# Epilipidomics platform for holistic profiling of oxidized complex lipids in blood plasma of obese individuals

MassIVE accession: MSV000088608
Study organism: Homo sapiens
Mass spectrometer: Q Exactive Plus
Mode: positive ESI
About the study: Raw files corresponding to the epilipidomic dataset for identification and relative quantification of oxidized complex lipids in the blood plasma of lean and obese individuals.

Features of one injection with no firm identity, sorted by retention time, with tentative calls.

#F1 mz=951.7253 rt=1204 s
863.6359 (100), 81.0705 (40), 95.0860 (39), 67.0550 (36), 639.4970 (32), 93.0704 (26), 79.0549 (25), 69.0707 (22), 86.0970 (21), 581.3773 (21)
By mass alone: 95.0860 C7H11+, 93.0704 C7H9+, 86.0970 C5H12N+, 81.0705 C6H9+, 79.0549 C6H7+, 69.0707 C5H9+, 67.0550 C5H7+. Often a marker: 86.0970 (leucine or isoleucine immonium); isomers are possible.

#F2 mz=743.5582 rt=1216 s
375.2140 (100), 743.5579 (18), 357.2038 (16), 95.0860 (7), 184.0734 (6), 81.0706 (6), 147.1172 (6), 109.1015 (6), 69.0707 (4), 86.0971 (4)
Candidate ion formulas, none certain: C44H75N2O7+, score 0.08. By mass alone: 109.1015 C8H13+, 95.0860 C7H11+, 81.0706 C6H9+.

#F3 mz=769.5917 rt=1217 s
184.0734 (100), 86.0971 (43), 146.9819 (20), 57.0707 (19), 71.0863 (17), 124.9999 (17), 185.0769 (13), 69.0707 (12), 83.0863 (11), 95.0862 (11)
By mass alone: 95.0862 C7H11+, 86.0971 C5H12N+, 83.0863 C6H11+, 71.0863 C5H11+, 69.0707 C5H9+, 57.0707 C4H9+.

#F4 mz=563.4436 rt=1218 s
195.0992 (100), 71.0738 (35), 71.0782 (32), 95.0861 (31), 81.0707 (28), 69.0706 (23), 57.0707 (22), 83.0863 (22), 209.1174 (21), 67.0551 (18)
By mass alone: 95.0861 C7H11+, 83.0863 C6H11+, 81.0707 C6H9+, 69.0706 C5H9+, 67.0551 C5H7+, 57.0707 C4H9+.

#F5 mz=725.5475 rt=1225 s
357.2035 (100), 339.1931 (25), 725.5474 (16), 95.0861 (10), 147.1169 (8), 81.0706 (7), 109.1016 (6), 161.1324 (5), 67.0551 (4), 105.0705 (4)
By mass alone: 109.1016 C8H13+, 95.0861 C7H11+, 81.0706 C6H9+.

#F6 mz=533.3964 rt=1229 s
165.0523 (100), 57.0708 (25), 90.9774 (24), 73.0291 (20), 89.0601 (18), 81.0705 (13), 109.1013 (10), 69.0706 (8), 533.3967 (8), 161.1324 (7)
By mass alone: 109.1013 C8H13+, 89.0601 C4H9O2+, 81.0705 C6H9+, 73.0291 C3H5O2+, 69.0706 C5H9+. Often a marker: 89.0601 (polyethylene glycol unit); isomers are possible.

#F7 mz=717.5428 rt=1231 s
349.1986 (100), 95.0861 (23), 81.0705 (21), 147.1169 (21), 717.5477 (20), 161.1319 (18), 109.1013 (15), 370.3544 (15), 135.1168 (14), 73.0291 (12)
By mass alone: 109.1013 C8H13+, 95.0861 C7H11+, 81.0705 C6H9+, 73.0291 C3H5O2+.

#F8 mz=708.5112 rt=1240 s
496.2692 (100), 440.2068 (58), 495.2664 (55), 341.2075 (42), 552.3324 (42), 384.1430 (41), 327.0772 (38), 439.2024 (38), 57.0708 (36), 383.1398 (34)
No confident match or formula.

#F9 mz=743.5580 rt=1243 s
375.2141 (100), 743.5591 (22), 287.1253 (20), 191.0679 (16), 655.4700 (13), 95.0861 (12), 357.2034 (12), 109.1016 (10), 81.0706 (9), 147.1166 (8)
Best ion formula, uncertain: C47H76NaO5+.

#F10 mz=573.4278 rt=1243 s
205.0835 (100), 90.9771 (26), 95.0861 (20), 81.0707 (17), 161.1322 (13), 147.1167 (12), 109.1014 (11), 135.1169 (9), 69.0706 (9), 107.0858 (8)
C37H58NaO3+; most likely C37H58O3 as [M+Na]+. No structure assigned. Likely class: Steroids and steroid derivatives.
Peak assignments: 205.0835: C10H14NaO3+; 161.1322: C12H17+; 109.1014: C8H13+; 107.0858: C8H11+; 95.0861: C7H11+; 81.0707: C6H9+; 69.0706: C5H9+

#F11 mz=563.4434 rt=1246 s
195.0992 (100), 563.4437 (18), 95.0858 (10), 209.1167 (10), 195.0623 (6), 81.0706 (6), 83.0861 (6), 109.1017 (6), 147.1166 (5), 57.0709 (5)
By mass alone: 109.1017 C8H13+, 95.0858 C7H11+, 83.0861 C6H11+, 81.0706 C6H9+.

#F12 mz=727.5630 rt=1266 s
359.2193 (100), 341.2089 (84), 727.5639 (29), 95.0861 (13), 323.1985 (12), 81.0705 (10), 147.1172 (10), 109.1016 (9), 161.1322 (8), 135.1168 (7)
Best ion formula, uncertain: C47H76NaO4+.
Peak assignments: 727.5639: precursor; 341.2089: C20H30NaO3+; 323.1985: C20H28NaO2+; 161.1322: C12H17+; 109.1016: C8H13+; 95.0861: C7H11+; 81.0705: C6H9+

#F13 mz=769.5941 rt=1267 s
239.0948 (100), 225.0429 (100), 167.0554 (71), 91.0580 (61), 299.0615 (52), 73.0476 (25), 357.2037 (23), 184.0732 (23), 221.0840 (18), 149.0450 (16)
Likely siloxane background ion.

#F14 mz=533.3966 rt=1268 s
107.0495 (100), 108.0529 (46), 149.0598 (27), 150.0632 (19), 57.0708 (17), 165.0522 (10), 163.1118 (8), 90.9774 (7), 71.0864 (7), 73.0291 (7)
By mass alone: 107.0495 C7H7O+, 73.0291 C3H5O2+, 71.0864 C5H11+.

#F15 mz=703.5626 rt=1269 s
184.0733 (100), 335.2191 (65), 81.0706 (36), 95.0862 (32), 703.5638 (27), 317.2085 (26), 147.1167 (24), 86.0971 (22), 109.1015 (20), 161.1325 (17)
By mass alone: 109.1015 C8H13+, 95.0862 C7H11+, 86.0971 C5H12N+, 81.0706 C6H9+.

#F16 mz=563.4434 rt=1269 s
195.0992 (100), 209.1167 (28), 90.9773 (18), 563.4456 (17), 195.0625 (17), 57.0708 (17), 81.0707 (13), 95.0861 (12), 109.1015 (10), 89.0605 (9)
By mass alone: 109.1015 C8H13+, 95.0861 C7H11+, 89.0605 C4H9O2+, 81.0707 C6H9+.

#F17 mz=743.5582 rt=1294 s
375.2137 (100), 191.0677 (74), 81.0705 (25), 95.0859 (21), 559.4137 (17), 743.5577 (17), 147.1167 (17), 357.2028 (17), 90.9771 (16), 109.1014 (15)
Best ion formula, uncertain: C47H76NaO5+.

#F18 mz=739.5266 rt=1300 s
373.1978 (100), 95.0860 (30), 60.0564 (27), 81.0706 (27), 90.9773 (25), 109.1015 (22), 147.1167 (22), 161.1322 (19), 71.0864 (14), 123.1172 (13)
By mass alone: 109.1015 C8H13+, 95.0860 C7H11+, 81.0706 C6H9+, 71.0864 C5H11+.

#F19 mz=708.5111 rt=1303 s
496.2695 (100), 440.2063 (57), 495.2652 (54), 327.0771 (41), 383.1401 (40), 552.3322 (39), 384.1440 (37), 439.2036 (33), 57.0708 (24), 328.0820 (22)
No annotation.

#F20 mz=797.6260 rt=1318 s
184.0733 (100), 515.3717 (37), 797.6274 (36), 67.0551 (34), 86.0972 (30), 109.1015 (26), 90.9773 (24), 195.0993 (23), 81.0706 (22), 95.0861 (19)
By mass alone: 109.1015 C8H13+, 95.0861 C7H11+, 86.0972 C5H12N+, 81.0706 C6H9+, 67.0551 C5H7+.

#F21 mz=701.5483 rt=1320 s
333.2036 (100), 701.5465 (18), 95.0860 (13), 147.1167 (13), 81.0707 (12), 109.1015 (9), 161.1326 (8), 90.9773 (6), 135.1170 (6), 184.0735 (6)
Best ion formula, uncertain: C45H74NaO4+.

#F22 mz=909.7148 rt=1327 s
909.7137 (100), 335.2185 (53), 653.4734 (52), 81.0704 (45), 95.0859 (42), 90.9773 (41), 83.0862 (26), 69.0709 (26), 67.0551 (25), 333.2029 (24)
By mass alone: 95.0859 C7H11+, 83.0862 C6H11+, 81.0704 C6H9+, 67.0551 C5H7+.

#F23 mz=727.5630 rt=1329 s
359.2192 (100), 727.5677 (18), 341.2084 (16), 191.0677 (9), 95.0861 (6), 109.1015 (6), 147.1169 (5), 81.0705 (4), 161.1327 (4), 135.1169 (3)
Best ion formula, uncertain: C47H76NaO4+.

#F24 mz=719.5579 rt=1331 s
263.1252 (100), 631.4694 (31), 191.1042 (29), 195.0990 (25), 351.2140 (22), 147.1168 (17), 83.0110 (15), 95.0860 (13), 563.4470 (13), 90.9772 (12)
Best ion formula, uncertain: C45H76NaO5+.

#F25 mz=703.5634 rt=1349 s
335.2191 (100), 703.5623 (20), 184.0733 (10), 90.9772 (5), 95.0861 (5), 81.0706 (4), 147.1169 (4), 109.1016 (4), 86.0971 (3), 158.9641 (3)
Best ion formula, uncertain: C45H76NaO4+.

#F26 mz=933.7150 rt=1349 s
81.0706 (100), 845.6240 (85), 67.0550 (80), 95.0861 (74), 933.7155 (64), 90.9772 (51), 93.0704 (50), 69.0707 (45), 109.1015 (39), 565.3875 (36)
Best ion formula, uncertain: C57H98NaO8+.
Peak assignments: 933.7155: precursor; 565.3875: C34H54NaO5+; 109.1015: C8H13+; 95.0861: C7H11+; 93.0704: C7H9+; 81.0706: C6H9+; 69.0707: C5H9+; 67.0550: C5H7+

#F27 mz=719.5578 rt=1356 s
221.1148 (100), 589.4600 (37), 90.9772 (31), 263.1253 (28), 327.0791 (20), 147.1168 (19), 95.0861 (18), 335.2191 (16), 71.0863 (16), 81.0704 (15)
By mass alone: 95.0861 C7H11+, 81.0704 C6H9+, 71.0863 C5H11+.

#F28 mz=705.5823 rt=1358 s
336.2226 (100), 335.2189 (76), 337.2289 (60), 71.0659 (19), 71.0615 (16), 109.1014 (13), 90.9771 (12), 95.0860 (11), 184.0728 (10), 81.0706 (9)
By mass alone: 109.1014 C8H13+, 95.0860 C7H11+, 81.0706 C6H9+.

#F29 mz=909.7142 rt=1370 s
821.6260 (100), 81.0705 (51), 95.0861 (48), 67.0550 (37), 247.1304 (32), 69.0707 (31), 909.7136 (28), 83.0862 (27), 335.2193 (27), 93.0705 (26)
Best ion formula, uncertain: C55H98NaO8+.
Peak assignments: 909.7136: precursor; 95.0861: C7H11+; 93.0705: C7H9+; 83.0862: C6H11+; 81.0705: C6H9+; 69.0707: C5H9+; 67.0550: C5H7+

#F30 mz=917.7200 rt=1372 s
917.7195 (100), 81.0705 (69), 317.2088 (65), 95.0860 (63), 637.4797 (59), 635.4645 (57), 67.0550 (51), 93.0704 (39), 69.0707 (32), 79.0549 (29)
Best ion formula, uncertain: C57H98NaO7+.
Peak assignments: 917.7195: precursor; 95.0860: C7H11+; 93.0704: C7H9+; 81.0705: C6H9+; 79.0549: C6H7+; 69.0707: C5H9+; 67.0550: C5H7+
